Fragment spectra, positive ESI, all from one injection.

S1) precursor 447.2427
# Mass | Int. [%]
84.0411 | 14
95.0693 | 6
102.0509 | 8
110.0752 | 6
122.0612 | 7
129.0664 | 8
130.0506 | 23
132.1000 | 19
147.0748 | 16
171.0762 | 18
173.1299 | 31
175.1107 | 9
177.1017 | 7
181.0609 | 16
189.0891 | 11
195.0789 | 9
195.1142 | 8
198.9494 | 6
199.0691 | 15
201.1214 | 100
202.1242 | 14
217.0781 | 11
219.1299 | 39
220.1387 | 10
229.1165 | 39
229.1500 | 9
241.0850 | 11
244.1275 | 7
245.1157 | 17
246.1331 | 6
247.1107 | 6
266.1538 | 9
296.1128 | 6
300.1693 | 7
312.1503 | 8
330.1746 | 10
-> C19H35N4O8+; most likely C19H34N4O8 as [M+H]+. No structure assigned. A better scan would help confirm this. (p = 0.87). Eluted at 2.3 min.
Annotated peaks: 132.1000 C6H14NO2+; 147.0748 C5H11N2O3+; 171.0762 C7H11N2O3+; 173.1299 C13H17+; 175.1107 C12H15O+; 177.1017 C10H13N2O+; 181.0609 C8H9N2O3+; 189.0891 C12H13O2+; 195.0789 C14H11O+; 195.1142 C15H15+; 199.0691 C8H11N2O4+; 201.1214 C9H17N2O3+; 229.1165 C10H17N2O4+; 241.0850 C15H13O3+; 244.1275 C10H18N3O4+; 245.1157 C15H17O3+; 246.1331 C11H20NO5+; 266.1538 C18H20NO+; 300.1693 C17H22N3O2+

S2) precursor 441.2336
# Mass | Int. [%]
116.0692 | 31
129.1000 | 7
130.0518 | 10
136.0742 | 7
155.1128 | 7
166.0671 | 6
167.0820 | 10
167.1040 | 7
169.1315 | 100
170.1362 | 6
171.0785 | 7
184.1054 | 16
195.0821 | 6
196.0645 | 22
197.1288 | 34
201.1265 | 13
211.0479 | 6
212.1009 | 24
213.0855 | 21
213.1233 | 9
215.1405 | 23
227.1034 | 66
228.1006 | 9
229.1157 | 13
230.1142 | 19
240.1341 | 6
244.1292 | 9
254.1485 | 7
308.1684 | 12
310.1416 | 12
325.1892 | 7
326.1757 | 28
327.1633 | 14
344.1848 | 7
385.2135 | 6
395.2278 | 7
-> Ion formula probably C20H33N4O7+. This spectrum alone may not be enough to confirm it. (p = 0.66). Eluted at 2.4 min.
Annotated peaks: 116.0692 C5H10NO2+; 129.1000 C6H13N2O+; 136.0742 C8H10NO+; 169.1315 C9H17N2O+; 171.0785 C12H11O+; 184.1054 C8H14N3O2+; 197.1288 C10H17N2O2+; 201.1265 C14H17O+; 211.0479 C12H7N2O2+; 212.1009 C9H14N3O3+; 213.0855 C9H13N2O4+; 213.1233 C10H17N2O3+; 228.1006 C14H14NO2+; 229.1157 C10H17N2O4+; 254.1485 C12H20N3O3+; 308.1684 C13H26NO7+; 310.1416 C19H20NO3+; 327.1633 C14H23N4O5+; 395.2278 C19H31N4O5+ loss of CH2O2

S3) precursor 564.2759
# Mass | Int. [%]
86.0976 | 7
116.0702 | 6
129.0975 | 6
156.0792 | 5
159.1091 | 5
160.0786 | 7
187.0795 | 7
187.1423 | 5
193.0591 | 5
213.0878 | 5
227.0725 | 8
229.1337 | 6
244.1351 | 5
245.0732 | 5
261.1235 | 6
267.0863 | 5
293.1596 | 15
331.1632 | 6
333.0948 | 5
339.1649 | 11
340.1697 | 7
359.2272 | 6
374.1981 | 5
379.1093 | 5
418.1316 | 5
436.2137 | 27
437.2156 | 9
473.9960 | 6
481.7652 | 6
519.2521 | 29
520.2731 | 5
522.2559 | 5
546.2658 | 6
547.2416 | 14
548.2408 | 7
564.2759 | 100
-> Mass differences fit H2O to 546.2658, CH3NO to 519.2521. Fragments with one fitting formula: 116.0702 C5H10NO2+. Formula candidates: C24H42N3O12+ (score 0.16, explains 74%). Eluted at 2.0 min.

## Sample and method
Organism or sample type: Staphylococcus aureus
Instrument: impact
Study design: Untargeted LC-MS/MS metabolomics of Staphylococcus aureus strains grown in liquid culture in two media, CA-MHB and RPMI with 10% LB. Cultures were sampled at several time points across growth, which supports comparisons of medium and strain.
Strain: LAC
Time: 3.5 h
Method: positive polarity, MS2
Medium: RPMI + 10% LB
Data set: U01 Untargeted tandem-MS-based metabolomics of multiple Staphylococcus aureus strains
